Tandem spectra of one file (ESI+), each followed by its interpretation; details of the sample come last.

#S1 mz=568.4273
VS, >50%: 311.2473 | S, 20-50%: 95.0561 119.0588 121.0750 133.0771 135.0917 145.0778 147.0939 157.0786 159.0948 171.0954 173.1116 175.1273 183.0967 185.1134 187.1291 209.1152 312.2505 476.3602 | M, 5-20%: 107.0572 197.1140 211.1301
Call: Fragments with one fitting formula: 135.0917 C8H11N2+. Formula: undetermined. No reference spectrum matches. Elutes at 375 s.

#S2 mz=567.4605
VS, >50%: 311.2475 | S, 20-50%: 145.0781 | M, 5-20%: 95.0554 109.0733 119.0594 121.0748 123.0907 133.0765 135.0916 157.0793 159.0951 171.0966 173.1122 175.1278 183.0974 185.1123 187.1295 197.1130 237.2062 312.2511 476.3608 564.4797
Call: Fragments with one fitting formula: 135.0916 C8H11N2+, 133.0765 C8H9N2+. Formula: undetermined. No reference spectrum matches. Elutes at 377 s.

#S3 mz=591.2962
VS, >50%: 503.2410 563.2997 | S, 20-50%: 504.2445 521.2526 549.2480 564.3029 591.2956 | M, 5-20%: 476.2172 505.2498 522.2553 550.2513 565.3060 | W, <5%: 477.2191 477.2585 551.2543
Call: Mass differences fit CO to 563.2997, C3H6 to 549.2480. Formula: undetermined. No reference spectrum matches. Elutes at 378 s.

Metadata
Organism or sample type: Moorena bouillonii
Instrument: impact HD
Extract: dichloromethane-methanol (2:1)
Setting: Guam
Material: cyanobacterial biomass
Latitude and longitude as deposited: 13.44 N, 144.64 E
Shrimp association: shrimp
Title: Moorena bouillonii extracts
Tags: Cyanobacterium, Moorena bouillonii
